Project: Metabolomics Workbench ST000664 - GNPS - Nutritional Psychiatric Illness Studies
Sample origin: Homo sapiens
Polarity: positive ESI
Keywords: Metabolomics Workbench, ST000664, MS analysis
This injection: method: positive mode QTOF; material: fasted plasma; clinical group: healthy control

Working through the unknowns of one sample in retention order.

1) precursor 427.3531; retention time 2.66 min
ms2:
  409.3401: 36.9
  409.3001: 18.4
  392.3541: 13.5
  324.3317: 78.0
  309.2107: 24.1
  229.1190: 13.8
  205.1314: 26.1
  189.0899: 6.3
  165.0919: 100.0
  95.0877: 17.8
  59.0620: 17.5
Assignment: Best ion formula, uncertain: C29H47O2+. The call may need more than this one scan.

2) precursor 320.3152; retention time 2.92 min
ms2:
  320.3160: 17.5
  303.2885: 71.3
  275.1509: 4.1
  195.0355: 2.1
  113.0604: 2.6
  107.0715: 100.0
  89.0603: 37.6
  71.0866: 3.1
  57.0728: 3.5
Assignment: [M+NH4]+ of C18H38O3; a weak lead is 2-(2-tetradecoxyethoxy)ethanol, CCCCCCCCCCCCCCOCCOCCO or something close to it. Estimated probability 0.62.
Peaks:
m/z 320.3160 C18H42NO3+ (precursor)
m/z 303.2885 C18H39O3+ loss of NH3
m/z 107.0715 C4H11O3+
Structure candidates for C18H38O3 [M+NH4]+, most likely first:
2-(2-tetradecoxyethoxy)ethanol, CCCCCCCCCCCCCCOCCOCCO, p=62%
other, p=38%

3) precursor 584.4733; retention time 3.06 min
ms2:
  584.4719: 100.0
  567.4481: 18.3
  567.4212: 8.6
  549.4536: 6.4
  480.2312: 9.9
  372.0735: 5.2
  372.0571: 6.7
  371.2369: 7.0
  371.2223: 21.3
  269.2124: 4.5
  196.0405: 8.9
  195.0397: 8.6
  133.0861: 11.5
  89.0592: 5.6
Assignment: Best ion formula, uncertain: C30H66NO9+.

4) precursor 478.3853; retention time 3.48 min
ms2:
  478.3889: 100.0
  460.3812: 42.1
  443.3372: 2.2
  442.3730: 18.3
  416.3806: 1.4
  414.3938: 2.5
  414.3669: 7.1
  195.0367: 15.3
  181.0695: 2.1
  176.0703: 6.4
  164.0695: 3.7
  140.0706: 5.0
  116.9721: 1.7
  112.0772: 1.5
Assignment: Best ion formula, uncertain: C29H52NO4+. The call may need more than this one scan. Estimated probability 0.55.
Peaks:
m/z 478.3889 C29H52NO4+ (precursor)
m/z 460.3812 C29H50NO3+ loss of H2O
m/z 176.0703 C10H10NO2+
m/z 140.0706 C7H10NO2+

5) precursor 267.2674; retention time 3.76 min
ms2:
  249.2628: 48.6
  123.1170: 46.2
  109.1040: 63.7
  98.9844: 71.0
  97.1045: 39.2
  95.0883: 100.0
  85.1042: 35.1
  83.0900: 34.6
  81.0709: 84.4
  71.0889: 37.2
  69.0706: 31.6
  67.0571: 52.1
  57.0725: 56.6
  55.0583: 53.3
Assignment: By mass alone: 123.1170 C9H15+, 81.0709 C6H9+, 69.0706 C5H9+.

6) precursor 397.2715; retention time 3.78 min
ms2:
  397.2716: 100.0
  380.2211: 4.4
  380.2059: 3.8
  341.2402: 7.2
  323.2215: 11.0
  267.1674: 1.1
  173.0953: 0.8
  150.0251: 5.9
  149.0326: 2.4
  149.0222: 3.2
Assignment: Best ion formula, uncertain: C21H42KO4+. Another ion of the same compound would help confirm this.

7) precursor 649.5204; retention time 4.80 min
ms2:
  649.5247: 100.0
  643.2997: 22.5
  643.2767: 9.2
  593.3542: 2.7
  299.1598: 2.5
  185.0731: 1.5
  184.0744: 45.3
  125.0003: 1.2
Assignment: Tentatively the lipid SM 30:0;O2 (C35H73N2O6P, [M+H]+). Estimated probability 0.67.
Peaks:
m/z 649.5247 C35H74N2O6P+ (precursor)
m/z 184.0744 C5H15NO4P+

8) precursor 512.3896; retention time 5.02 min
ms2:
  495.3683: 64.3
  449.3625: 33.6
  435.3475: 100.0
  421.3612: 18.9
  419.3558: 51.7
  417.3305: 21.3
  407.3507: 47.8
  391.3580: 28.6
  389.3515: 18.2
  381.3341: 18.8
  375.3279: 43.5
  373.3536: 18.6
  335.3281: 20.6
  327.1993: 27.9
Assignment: Best ion formula, uncertain: C29H54NO6+. Estimated probability 0.69.
Peaks:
m/z 495.3683 C29H51O6+ loss of NH3
m/z 449.3625 C28H49O4+ loss of CH5NO2
m/z 435.3475 C27H47O4+ loss of C2H7NO2
m/z 419.3558 C27H47O3+ loss of C2H7NO3
m/z 407.3507 C26H47O3+
m/z 391.3580 C26H47O2+
m/z 375.3279 C25H43O2+

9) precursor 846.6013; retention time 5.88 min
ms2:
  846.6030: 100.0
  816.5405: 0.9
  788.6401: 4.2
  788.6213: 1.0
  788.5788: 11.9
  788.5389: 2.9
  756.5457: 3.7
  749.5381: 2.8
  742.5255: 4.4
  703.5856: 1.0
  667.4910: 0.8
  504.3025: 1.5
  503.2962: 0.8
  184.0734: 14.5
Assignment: Best ion formula, uncertain: C49H85NO8P+. Estimated probability 0.71.
Peaks:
m/z 846.6030 C49H85NO8P+ (precursor)
m/z 788.5788 C47H81O7P+•
m/z 788.5389 C46H77O8P+•
m/z 504.3025 C29H45O5P+•
m/z 503.2962 C29H44O5P+
m/z 184.0734 C5H15NO4P+

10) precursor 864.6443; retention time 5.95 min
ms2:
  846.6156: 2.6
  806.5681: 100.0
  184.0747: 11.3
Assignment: Best ion formula, uncertain: C50H91NO8P+. Estimated probability 0.62.
Peaks:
m/z 806.5681 C46H81NO8P+ loss of C4H10
m/z 184.0747 C5H15NO4P+

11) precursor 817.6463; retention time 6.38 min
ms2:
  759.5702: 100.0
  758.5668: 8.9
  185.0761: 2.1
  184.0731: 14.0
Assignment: Best ion formula, uncertain: C46H91NO8P+. What was isolated is the M+1 isotope of that ion.

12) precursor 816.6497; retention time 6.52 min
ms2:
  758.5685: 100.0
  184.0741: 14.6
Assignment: C46H91NO8P+; most likely C46H90NO8P as [M+H]+. No structure assigned. Class: Glycerophospholipids. Estimated probability 0.72.
Peaks:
m/z 758.5685 C42H81NO8P+ loss of C4H10
m/z 184.0741 C5H15NO4P+

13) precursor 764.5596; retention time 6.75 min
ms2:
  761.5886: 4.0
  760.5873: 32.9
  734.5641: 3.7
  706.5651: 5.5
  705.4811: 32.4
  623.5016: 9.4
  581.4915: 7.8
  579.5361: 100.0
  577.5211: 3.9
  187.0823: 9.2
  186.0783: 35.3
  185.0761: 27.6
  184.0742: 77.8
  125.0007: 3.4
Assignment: Best ion formula, uncertain: C42H80NNaO7P+. Class: Glycerophospholipids. Estimated probability 0.65.
Peaks:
m/z 705.4811 C39H71NaO7P+ loss of C3H9N

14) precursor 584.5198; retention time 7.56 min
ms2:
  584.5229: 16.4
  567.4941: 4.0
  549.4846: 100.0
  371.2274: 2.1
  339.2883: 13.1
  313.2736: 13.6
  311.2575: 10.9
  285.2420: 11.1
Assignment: Best ion formula, uncertain: C35H70NO5+. A better scan would help confirm this.

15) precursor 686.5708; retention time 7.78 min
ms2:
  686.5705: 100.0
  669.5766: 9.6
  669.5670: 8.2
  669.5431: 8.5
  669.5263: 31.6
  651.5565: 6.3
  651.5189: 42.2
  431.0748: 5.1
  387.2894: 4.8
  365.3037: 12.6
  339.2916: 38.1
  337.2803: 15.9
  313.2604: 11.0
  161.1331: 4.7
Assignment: Composition C43H76NO5+; not identified further.
